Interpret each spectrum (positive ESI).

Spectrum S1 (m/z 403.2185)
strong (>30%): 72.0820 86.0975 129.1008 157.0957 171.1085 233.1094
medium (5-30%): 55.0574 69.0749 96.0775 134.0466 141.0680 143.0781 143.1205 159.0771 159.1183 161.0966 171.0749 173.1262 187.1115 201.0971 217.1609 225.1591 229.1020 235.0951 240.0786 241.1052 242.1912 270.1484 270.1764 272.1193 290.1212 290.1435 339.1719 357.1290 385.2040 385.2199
Ion formula probably C17H31N4O7+. RT 188 s.

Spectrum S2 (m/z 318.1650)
strong (>30%): 86.0973 [C5H12N+] 159.0761 [C6H11N2O3+]
medium (5-30%): 70.0304 72.0827 74.0264 74.0627 113.0717 [C5H9N2O+] 114.0536 130.0911 132.1020 [C6H14NO2+] 142.0479 143.1200 144.1148 148.0935 157.1390 158.0836 [C10H10N2+•] 187.0604 [C8H11O5+] 187.0763 [C12H11O2+] 201.1223 203.1384 [C9H19N2O3+] 300.1976
weak (<5%): 55.0573 70.0664 100.0405 121.0622 133.1016 141.0666 [C6H9N2O2+] 152.0726 213.1130 [C11H17O4+] 219.1232 236.1153 244.1013 254.1512 [C12H20N3O3+] 259.1454 270.1162
Ion formula probably C13H24N3O6+. RT 188 s.
Possible structures for C13H23N3O6 [M+H]+ (probability): Ala-Asp-Leu, CC(C)CC(NC(=O)C(CC(=O)O)NC(=O)C(C)N)C(=O)O, p=20%; Asp-Ala-Ile, CCC(C)C(NC(=O)C(C)NC(=O)C(N)CC(=O)O)C(=O)O, p=6%; Ala-Asp-Ile, CCC(C)C(NC(=O)C(CC(=O)O)NC(=O)C(C)N)C(=O)O, p=4%; Gly-Glu-Ile, CCC(C)C(NC(=O)C(CCC(=O)O)NC(=O)CN)C(=O)O, p=3%; Asp-Ala-Leu, CC(C)CC(NC(=O)C(C)NC(=O)C(N)CC(=O)O)C(=O)O, p=3%; other, p=64%

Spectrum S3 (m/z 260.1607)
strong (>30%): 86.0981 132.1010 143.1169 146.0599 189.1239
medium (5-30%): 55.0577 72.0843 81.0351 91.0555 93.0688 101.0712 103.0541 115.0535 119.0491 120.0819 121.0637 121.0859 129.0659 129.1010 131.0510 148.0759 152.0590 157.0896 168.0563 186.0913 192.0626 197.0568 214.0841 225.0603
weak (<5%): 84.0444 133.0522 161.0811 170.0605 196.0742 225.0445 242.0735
Composition C11H22N3O4+; not identified further. A better scan would help confirm this. RT 184 s.

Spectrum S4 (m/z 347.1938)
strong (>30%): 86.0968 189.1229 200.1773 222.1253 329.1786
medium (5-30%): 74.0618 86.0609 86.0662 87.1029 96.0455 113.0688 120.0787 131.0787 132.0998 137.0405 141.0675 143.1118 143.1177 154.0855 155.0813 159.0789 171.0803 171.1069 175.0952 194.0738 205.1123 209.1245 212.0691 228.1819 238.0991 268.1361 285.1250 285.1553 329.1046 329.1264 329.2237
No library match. No formula scored well. Small ions: 96.0455 C5H6NO+, 86.0968 C5H12N+, 86.0609 C4H8NO+. RT 186 s.

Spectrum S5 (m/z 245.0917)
strong (>30%): 70.0672 91.0544 [C7H7+] 130.0657 [C9H8N+] 144.1009 175.0861 [C10H11N2O+]
medium (5-30%): 56.0516 68.0508 [C4H6N+] 74.0615 103.0517 [C3H7N2O2+] 120.0812 [C8H10N+] 147.0919 [C9H11N2+] 157.0773 [C10H9N2+] 158.0617 [C10H8NO+] 197.1057 203.0775 230.0751
weak (<5%): 58.0698 65.0380 77.0374 77.0411 83.0514 84.0408 86.0956 107.0468 115.0389 115.0631 134.8966 153.1042 156.0708 160.0718 171.1118 181.1298
Ion formula probably C13H13N2O3+. RT 187 s.

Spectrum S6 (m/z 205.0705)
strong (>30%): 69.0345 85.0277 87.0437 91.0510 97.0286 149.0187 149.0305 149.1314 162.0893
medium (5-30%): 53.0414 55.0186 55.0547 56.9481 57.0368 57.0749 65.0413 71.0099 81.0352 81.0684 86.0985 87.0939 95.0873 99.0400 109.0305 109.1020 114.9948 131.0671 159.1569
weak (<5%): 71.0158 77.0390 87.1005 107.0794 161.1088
Composition C8H13O6+; not identified further. Some main peaks are unassigned, so the spectrum may be mixed. RT 185 s.

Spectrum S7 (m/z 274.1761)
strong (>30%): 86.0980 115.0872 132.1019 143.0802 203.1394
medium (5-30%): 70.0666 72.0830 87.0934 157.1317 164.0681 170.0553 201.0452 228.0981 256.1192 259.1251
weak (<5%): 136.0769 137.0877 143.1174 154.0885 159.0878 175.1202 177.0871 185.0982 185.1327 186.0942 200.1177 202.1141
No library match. No formula scored well. Small ions: 115.0872 C5H11N2O+. RT 187 s.

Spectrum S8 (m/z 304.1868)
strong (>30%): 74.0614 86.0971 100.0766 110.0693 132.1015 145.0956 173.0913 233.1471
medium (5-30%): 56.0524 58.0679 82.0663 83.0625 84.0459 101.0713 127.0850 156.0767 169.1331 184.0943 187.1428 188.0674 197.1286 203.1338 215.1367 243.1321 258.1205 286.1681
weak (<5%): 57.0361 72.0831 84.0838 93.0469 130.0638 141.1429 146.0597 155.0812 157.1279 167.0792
Composition C13H26N3O5+; not identified further. A better scan would help confirm this. RT 188 s.

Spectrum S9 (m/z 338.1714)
strong (>30%): 120.0819 [C8H10N+] 176.1064 [C11H14NO+]
medium (5-30%): 74.0611 [C3H8NO+] 77.0405 103.0550 [C8H7+] 158.0955 173.0940 186.0929 [C12H12NO+] 191.1022 [C7H15N2O4+] 201.0879 [C8H13N2O4+] 221.1306 [C12H17N2O2+] 235.1041 249.1228 [C13H17N2O3+] 320.1584
weak (<5%): 56.0525 84.0440 93.0701 159.0916 [C10H11N2+] 221.0911
[M+H]+ of C16H23N3O5; a weak lead is Phe-Thr-Ala, CC(NC(=O)C(NC(=O)C(N)Cc1ccccc1)C(C)O)C(=O)O or something close to it. RT 182 s.
Possible structures for C16H23N3O5 [M+H]+ (probability): Phe-Thr-Ala, CC(NC(=O)C(NC(=O)C(N)Cc1ccccc1)C(C)O)C(=O)O, p=36%; other, p=64%

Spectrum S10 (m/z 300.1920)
strong (>30%): 70.0672 229.1540 [C11H21N2O3+] 236.1290 [C13H18NO3+]
medium (5-30%): 141.1029 [C7H13N2O+] 144.1041 150.0936 153.1031 [C8H13N2O+] 164.0707 [C9H10NO2+] 169.0964 183.1476 218.1313 264.1248 282.1383 283.1665 [C14H23N2O4+] 300.1954 [C14H26N3O4+ (precursor)]
weak (<5%): 86.0945 98.0623 167.0746 167.1138 181.0780 193.0716 199.1028 229.0966 246.1335 255.1804
C14H26N3O4+; most likely C14H25N3O4 as [M+H]+. No structure assigned. RT 189 s.
Possible structures for C14H25N3O4 [M+H]+ (probability): Ala-Pro-Ile, CCC(C)C(NC(=O)C1CCCN1C(=O)C(C)N)C(=O)O, p=19%; Ala-Pro-Leu, CC(C)CC(NC(=O)C1CCCN1C(=O)C(C)N)C(=O)O, p=15%; CCC(C)C(NC(=O)C1CCCN1C(=O)CNC)C(=O)O (in silico), p=3%; other, p=63%

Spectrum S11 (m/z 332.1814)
strong (>30%): 72.0828 187.1076 [C8H15N2O3+]
medium (5-30%): 55.0583 74.0265 128.0717 [C6H10NO2+] 141.0998 169.0985 [C8H13N2O2+] 170.0801 215.1017 286.1528
weak (<5%): 158.0834 217.1570
[M+H]+ of C14H25N3O6; a weak lead is Asp-Val-Val, CC(C)C(NC(=O)C(NC(=O)C(N)CC(=O)O)C(C)C)C(=O)O or something close to it. RT 190 s.
Possible structures for C14H25N3O6 [M+H]+ (probability): Asp-Val-Val, CC(C)C(NC(=O)C(NC(=O)C(N)CC(=O)O)C(C)C)C(=O)O, p=15%; Val-Asp-Val, CC(C)C(N)C(=O)NC(CC(=O)O)C(=O)NC(C(=O)O)C(C)C, p=3%; other, p=82%

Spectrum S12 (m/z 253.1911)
strong (>30%): 183.1117 253.1898 [C14H25N2O2+ (precursor)]
medium (5-30%): 120.0814 [C8H10N+] 122.0837 [C7H10N2+•] 123.0918 [C7H11N2+] 137.1081 [C8H13N2+] 165.1003 193.1692 [C12H21N2+] 207.0958 210.1019
weak (<5%): 70.0676 80.0518 91.0531 103.0540 [C8H7+] 104.0502 [C7H6N+] 110.0691 121.0766 [C7H9N2+] 130.0645 [C9H8N+] 135.0865 135.0961 136.1038 147.0895 152.0932 154.0707 160.0490 166.0907 169.0677 180.0807 197.0679 205.0782 206.0806 207.0533 208.0716 217.0395 225.1096 235.0537
Ion formula probably C14H25N2O2+. A better scan would help confirm this. RT 183 s.

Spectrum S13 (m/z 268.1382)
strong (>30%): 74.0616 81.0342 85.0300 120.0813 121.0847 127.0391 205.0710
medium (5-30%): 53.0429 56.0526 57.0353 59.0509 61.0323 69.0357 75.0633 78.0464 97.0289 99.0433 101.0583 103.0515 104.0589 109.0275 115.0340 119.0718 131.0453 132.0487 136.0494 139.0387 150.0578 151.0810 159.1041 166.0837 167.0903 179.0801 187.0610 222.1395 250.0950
Composition C10H22NO7+; not identified further. A better scan would help confirm this. RT 186 s.

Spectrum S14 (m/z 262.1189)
strong (>30%): 91.0551 [C7H7+] 130.0643 175.0848 203.0807 [C11H11N2O2+] 245.0900
medium (5-30%): 65.0411 103.0533 107.0486 [C7H7O+] 120.0798 147.0900 157.0765 [C10H9N2+] 158.0597 [C10H8NO+]
weak (<5%): 70.0675 84.0451 108.0537 128.0497 136.0753 146.0597 [C9H8NO+] 199.0507 [C11H7N2O2+]
C13H16N3O3+; most likely C13H15N3O3 as [M+H]+. No structure assigned. RT 187 s.
Possible structures for C13H15N3O3 [M+H]+ (probability): 2-[(2S,5S)-5-benzyl-3,6-dioxopiperazin-2-yl]acetamide, NC(=O)CC1NC(=O)C(Cc2ccccc2)NC1=O (in silico), p=21%; other, p=79%

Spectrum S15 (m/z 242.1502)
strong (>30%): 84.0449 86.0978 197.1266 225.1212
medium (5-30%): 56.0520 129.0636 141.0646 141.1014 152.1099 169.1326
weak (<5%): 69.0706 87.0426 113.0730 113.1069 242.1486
Composition C11H20N3O3+; not identified further. A better scan would help confirm this. RT 184 s.

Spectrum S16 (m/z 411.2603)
strong (>30%): 213.1237 [C10H17N2O3+]
medium (5-30%): 70.0676 72.0837 116.0706 [C5H10NO2+] 171.1488 [C9H19N2O+]
weak (<5%): 199.1436
Likely CC(C)C(N)C(=O)NC(C(=O)N1CCCC1C(=O)N1CCCC1C(=O)O)C(C)C or a close isomer (C20H34N4O5, [M+H]+). Class: Polypeptides. RT 189 s.
Possible structures for C20H34N4O5 [M+H]+ (probability): CC(C)C(N)C(=O)NC(C(=O)N1CCCC1C(=O)N1CCCC1C(=O)O)C(C)C, p=76%; other, p=24%

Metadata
Source given for the study: vinegar
MS platform: Agilent 5977B,  TripleTOF5600
This injection: material: commercial vinegar
Data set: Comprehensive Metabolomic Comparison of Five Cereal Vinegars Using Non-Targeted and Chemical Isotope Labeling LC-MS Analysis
Tags: GC-MS, LC-MS
